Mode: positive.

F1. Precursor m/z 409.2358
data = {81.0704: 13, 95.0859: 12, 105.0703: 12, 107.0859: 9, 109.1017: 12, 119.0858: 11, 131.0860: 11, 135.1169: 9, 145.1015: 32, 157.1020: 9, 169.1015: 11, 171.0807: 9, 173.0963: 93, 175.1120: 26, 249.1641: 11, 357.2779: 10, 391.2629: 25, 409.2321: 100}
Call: Fragments with one fitting formula: 169.1015 C13H13+, 157.1020 C12H13+, 145.1015 C11H13+, 135.1169 C10H15+, 131.0860 C10H11+, 119.0858 C9H11+, 109.1017 C8H13+, 107.0859 C8H11+, 105.0703 C8H9+, 95.0859 C7H11+, 81.0704 C6H9+. Ranked ion formulas (unconfirmed): C26H33O4+ (score 0.23, explains 86%). RT = 307 s

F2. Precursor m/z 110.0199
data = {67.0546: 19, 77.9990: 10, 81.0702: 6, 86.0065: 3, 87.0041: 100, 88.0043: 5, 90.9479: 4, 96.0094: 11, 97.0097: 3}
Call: Unassigned. RT = 316 s

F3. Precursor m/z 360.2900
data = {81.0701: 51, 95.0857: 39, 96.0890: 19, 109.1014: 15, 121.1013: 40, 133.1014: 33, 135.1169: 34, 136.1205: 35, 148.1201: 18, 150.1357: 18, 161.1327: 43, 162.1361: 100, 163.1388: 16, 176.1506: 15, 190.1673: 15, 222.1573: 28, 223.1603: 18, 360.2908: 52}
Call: Fragments with one fitting formula: 161.1327 C12H17+, 135.1169 C10H15+, 133.1014 C10H13+, 121.1013 C9H13+, 109.1014 C8H13+, 95.0857 C7H11+, 81.0701 C6H9+. RT = 309 s

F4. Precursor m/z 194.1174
data = {58.0656: (20, "C3H8N+ loss of C8H8O2"), 71.9522: 10, 107.0490: (3, "C7H7O+ loss of C4H9NO"), 111.9683: 6, 112.9784: 3, 130.9891: 5, 133.1013: (4, "C10H13+ loss of CH3NO2"), 135.0441: (73, "C8H7O2+ loss of C3H9N"), 135.1168: (4, "C10H15+ loss of CHNO2"), 136.0474: 2, 147.1166: 6, 194.1177: (100, "precursor")}
Call: Likely formula C11H16NO2 ([M]+, ion C11H16NO2+). RT = 315 s.
Candidates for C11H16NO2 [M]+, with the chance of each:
- (4-carboxyphenyl)methyl-trimethylazanium, C[N+](C)(C)Cc1ccc(C(=O)O)cc1 0.48
- (3-carboxyphenyl)methyl-trimethylazanium, C[N+](C)(C)Cc1cccc(C(=O)O)c1 0.03
- none of these 0.49

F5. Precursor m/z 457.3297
data = {81.0699: (23, "C6H9+"), 95.0857: (21, "C7H11+"), 107.0856: (12, "C8H11+"), 109.1014: (20, "C8H13+"), 121.1013: (8, "C9H13+"), 145.1014: (10, "C11H13+"), 149.0959: (25, "C10H13O+"), 159.1167: (8, "C12H15+"), 161.1332: (9, "C12H17+"), 173.1328: (10, "C13H17+"), 265.0825: 8, 375.1532: 10, 388.1531: 11, 406.1612: 8, 415.2759: 26, 416.2799: 11, 439.3239: 9, 457.3312: (100, "precursor")}
Call: Best ion formula, uncertain: C29H45O4+. A better scan would help confirm this. RT = 313 s.
Candidates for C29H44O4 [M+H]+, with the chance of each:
- CC(C)=CCCC1=C2C(CC3(C)C2CC(O)C2C4(C)CCC(O)C(C)C4CCC23C)OC1=O 0.22
- CC1(C)CC2C3=CCC4C5(C)CCC(O)C(C)(C=O)C5CCC4(C)C3(C)CC(=O)C2CC1O 0.03
- none of these 0.75

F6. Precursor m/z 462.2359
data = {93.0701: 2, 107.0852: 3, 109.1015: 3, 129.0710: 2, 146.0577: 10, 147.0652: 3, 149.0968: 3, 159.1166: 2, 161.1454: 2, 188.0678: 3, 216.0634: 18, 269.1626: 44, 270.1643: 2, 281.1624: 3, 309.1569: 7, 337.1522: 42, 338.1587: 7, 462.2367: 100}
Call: Fragments with one fitting formula: 149.0968 C10H13O+, 109.1015 C8H13+, 107.0852 C8H11+. RT = 305 s

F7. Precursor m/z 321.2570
data = {81.0702: (5, "C6H9+"), 95.0856: (7, "C7H11+"), 105.0700: (6, "C8H9+"), 107.0856: (4, "C8H11+"), 109.1013: (5, "C8H13+"), 121.1011: (6, "C9H13+"), 145.1012: (7, "C11H13+ loss of C13H20"), 149.1324: (5, "C11H17+ loss of C13H16"), 159.1169: (12, "C12H15+ loss of C12H18"), 173.1325: (7, "C13H17+ loss of C11H16"), 185.1329: (4, "C14H17+ loss of C10H16"), 211.1485: (10, "C16H19+ loss of C8H14"), 225.1640: (6, "C17H21+ loss of C7H12"), 239.1791: (4, "C18H23+ loss of C6H10"), 251.1802: (4, "C19H23+ loss of C5H10"), 265.1955: (7, "C20H25+ loss of C4H8"), 279.2108: (4, "C21H27+ loss of C3H6"), 321.2581: (100, "precursor")}
Call: Best ion formula, uncertain: C24H33+. A better scan would help confirm this. RT = 307 s.
Candidates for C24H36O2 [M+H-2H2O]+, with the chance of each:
- CC12CCC(O)CC1=CC(O)C1C2CCC2(C)C(C3=CCCC3)CCC12 0.26
- CC#CC(C)(O)C1CCC2C3CC=C4CC(O)CCC4(C)C3CCC21C 0.05
- CC12CCC(C3=CCCC3)CC1=CC(O)C1C2CCC2(C)C(O)CCC12 0.05
- C=CCC1(O)CC2C3CC=C4CC(O)CCC4(C)C3CCC2(C)C1=CC 0.03
- none of these 0.61

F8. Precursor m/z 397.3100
data = {80.9481: 100, 81.0701: (17, "C6H9+"), 83.0859: (13, "C6H11+"), 93.0700: (14, "C7H9+"), 95.0856: (29, "C7H11+"), 107.0858: (15, "C8H11+"), 109.1010: (34, "C8H13+"), 119.0855: (17, "C9H11+"), 145.1009: (24, "C11H13+"), 147.1169: (30, "C11H15+"), 157.1019: (10, "C12H13+"), 159.1172: (16, "C12H15+"), 161.1327: (12, "C12H17+"), 173.1332: (11, "C13H17+"), 357.2041: 36, 379.2256: 15, 379.3011: (15, "C27H39O+ loss of H2O"), 397.3094: (93, "precursor")}
Call: Composition C27H41O2+; not identified further. Class: Steroids and steroid derivatives. RT = 318 s

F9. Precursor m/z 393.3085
data = {54.0658: 4, 95.0494: (7, "C6H7O+"), 126.0527: (58, "C4H9NNaO2+"), 268.2648: (22, "C17H34NO+ loss of C4H8NNaO2"), 290.2453: (33, "C17H33NNaO+ loss of C4H9NO2"), 335.3040: (57, "C19H40N2NaO+ loss of C2H2O2"), 393.3103: (100, "precursor")}
Call: [M+Na]+ of C21H42N2O3; probably Myristamidopropyl betaine, CCCCCCCCCCCCCC(=O)NCCC[N+](C)(C)CC(=O)[O-] or a near isomer. RT = 332 s.
Candidates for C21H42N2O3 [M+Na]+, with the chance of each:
- Myristamidopropyl betaine, CCCCCCCCCCCCCC(=O)NCCC[N+](C)(C)CC(=O)[O-] 0.74
- none of these 0.26

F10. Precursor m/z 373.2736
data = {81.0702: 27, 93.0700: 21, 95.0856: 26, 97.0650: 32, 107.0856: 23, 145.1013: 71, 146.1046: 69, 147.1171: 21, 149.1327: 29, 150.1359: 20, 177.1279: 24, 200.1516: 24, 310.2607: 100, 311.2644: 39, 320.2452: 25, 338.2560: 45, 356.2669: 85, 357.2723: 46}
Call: Best ion formula, uncertain: C24H37O3+. Much of the strong signal is not assigned to this ion. RT = 326 s

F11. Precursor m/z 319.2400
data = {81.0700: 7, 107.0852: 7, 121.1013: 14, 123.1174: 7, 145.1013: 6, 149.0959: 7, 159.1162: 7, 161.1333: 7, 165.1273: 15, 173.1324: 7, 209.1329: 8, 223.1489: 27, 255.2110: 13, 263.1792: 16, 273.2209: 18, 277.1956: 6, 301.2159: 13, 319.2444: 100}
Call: Fragments with one fitting formula: 173.1324 C13H17+, 161.1333 C12H17+, 145.1013 C11H13+, 123.1174 C9H15+, 121.1013 C9H13+, 107.0852 C8H11+, 81.0700 C6H9+. RT = 319 s

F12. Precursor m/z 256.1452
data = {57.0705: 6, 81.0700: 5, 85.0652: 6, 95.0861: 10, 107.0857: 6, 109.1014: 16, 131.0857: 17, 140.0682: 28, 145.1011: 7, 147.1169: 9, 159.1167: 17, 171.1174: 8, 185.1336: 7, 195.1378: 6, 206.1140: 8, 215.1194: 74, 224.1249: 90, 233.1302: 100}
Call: Fragments with one fitting formula: 171.1174 C13H15+, 159.1167 C12H15+, 147.1169 C11H15+, 145.1011 C11H13+, 131.0857 C10H11+, 109.1014 C8H13+, 107.0857 C8H11+, 95.0861 C7H11+, 85.0652 C5H9O+, 81.0700 C6H9+, 57.0705 C4H9+. RT = 316 s

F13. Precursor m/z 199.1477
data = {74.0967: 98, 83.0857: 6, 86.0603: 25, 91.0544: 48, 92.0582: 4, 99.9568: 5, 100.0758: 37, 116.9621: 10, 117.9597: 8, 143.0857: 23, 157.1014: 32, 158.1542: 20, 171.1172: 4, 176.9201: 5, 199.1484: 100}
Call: Best ion formula, uncertain: C15H19+. May be an in-source fragment. RT = 331 s

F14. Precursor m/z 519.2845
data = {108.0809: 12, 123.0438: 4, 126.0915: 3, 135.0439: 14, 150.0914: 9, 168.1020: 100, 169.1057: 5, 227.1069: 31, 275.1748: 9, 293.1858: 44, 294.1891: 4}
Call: Fragments with one fitting formula: 150.0914 C9H12NO+, 108.0809 C7H10N+. Ranked ion formulas (unconfirmed): C31H39N2O5+ (score 0.33, explains 92%). RT = 309 s

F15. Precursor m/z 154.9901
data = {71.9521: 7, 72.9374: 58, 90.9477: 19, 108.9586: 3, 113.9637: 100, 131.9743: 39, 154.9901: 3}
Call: Likely inorganic or metal-containing ion. RT = 328 s

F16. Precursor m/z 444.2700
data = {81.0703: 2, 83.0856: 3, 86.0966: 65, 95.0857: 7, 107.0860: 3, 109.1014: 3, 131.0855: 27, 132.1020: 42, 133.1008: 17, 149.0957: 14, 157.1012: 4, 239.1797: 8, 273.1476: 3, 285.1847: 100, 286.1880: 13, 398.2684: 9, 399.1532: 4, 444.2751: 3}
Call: Ranked ion formulas (unconfirmed): C21H38N3O7+ (score 0.81, explains 90%). Top candidate: [M+H]+ of C21H37N3O7. If C21H38N3O7+: fragment formulas: 285.1847 C19H25O2+, 239.1797 C18H23+, 157.1012 C12H13+, 149.0957 C10H13O+, 133.1008 C10H13+, 132.1020 C6H14NO2+, 131.0855 C10H11+, 95.0857 C7H11+, 86.0966 C5H12N+. RT = 325 s

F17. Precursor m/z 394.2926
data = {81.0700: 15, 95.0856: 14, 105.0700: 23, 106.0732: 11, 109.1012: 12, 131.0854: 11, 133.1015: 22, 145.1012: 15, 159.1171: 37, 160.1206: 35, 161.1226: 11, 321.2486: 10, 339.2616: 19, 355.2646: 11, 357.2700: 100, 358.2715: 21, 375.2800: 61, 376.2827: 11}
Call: Fragments with one fitting formula: 159.1171 C12H15+, 145.1012 C11H13+, 133.1015 C10H13+, 131.0854 C10H11+, 109.1012 C8H13+, 105.0700 C8H9+, 95.0856 C7H11+, 81.0700 C6H9+. RT = 317 s

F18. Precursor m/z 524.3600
data = {109.1013: (6, "C8H13+"), 119.0859: (6, "C9H11+"), 145.1021: (18, "C11H13+"), 159.1171: (21, "C12H15+"), 199.1478: (5, "C15H19+"), 253.1954: (8, "C19H25+"), 453.2993: (100, "C29H41O4+ loss of H9NO3"), 454.3011: 6, 471.3109: (9, "C29H43O5+ loss of 2 H2O + NH3"), 474.2316: 7}
Call: Likely formula C29H46O7 ([M+NH4]+, ion C29H50NO7+). Class: Steroids and steroid derivatives. RT = 312 s.
Candidates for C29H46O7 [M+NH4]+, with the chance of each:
- CC(CCC(=O)OC1CCCOC1=O)C1CCC2C3C(O)CC4CC(O)CCC4(C)C3CC(O)C12C (in silico) 0.07
- COC(=O)CCC(C)C1CCC2C3C(O)CC4CC(O)C(C(C)=O)C(C(C)=O)C4(C)C3CC(O)C12C 0.04
- CC(CCC(=O)OC1CCOC(=O)C1)C1CCC2C3C(O)CC4CC(O)CCC4(C)C3CC(O)C12C (in silico) 0.03
- none of these 0.86

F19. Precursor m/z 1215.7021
data = {148.0734: (21, "C7H11NNaO+"), 184.0735: 2, 202.0839: 90, 203.0873: 3, 315.1676: 100, 316.1711: 6, 327.1680: 20, 619.3473: 8}
Call: Best ion formula, uncertain: C66H96N8NaO12+. Class: Tetrapyrroles and derivatives. RT = 310 s.
Candidates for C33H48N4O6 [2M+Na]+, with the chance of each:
- Stercobilinogen, CCC1C(=O)NC(Cc2[nH]c(Cc3[nH]c(CC4NC(=O)C(C)C4CC)c(C)c3CCC(=O)O)c(CCC(=O)O)c2C)C1C 0.30
- none of these 0.70

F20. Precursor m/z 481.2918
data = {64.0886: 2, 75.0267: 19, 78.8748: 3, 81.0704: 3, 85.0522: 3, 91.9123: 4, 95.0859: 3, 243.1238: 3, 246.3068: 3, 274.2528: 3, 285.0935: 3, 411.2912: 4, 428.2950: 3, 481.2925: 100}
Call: Best ion formula, uncertain: C28H42NaO5+. Another ion of the same compound would help confirm this. RT = 305 s

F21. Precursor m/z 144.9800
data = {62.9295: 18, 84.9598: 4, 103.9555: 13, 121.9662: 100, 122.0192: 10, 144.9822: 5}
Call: Likely inorganic or metal-containing ion. RT = 322 s

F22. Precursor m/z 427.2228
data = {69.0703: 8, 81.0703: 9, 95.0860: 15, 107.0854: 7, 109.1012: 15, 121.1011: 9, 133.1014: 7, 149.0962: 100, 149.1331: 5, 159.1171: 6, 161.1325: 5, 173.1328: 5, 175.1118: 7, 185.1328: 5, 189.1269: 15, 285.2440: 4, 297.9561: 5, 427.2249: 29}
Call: Fragments with one fitting formula: 159.1171 C12H15+, 149.0962 C10H13O+, 133.1014 C10H13+, 121.1011 C9H13+, 109.1012 C8H13+, 107.0854 C8H11+, 95.0860 C7H11+, 81.0703 C6H9+, 69.0703 C5H9+. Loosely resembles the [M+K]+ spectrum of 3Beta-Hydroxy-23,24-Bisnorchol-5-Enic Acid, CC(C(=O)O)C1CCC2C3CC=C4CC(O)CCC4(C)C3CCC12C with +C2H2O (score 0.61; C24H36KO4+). RT = 331 s

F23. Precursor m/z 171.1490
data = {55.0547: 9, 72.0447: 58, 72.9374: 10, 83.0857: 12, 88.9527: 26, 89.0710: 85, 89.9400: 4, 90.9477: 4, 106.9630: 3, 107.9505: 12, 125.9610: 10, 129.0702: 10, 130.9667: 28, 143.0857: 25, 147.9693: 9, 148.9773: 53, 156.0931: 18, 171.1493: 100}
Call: Composition C9H19N2O+; not identified further. RT = 318 s

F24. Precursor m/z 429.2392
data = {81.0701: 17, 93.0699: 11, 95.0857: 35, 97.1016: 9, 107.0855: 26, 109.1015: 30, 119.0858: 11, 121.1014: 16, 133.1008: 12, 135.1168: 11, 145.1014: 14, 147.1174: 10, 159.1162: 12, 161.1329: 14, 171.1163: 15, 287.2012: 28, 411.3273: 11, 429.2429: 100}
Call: Fragments with one fitting formula: 171.1163 C13H15+, 161.1329 C12H17+, 159.1162 C12H15+, 147.1174 C11H15+, 145.1014 C11H13+, 135.1168 C10H15+, 133.1008 C10H13+, 121.1014 C9H13+, 119.0858 C9H11+, 109.1015 C8H13+, 107.0855 C8H11+, 97.1016 C7H13+, 95.0857 C7H11+, 93.0699 C7H9+, 81.0701 C6H9+. Ranked ion formulas (unconfirmed): C22H38O6P+ (score 0.46, explains 92%); C24H33N2O5+ (score 0.24, explains 92%). RT = 325 s

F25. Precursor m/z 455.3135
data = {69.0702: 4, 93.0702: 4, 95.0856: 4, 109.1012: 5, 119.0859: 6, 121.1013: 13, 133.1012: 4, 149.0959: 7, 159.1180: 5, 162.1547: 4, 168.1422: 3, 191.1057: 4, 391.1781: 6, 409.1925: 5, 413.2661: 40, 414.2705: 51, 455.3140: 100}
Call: Best ion formula, uncertain: C27H44NaO4+. A better scan would help confirm this. RT = 329 s

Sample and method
Sample origin: Rattus norvegicus
Mass spectrometer: Q Exactive
Preparation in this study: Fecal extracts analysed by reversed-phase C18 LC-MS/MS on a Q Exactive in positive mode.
This injection: material: feces; treatment: prebiotic diet; setting: chronic disruption of rhythms
Dataset: ONR Primary - Rat - fecal
Repository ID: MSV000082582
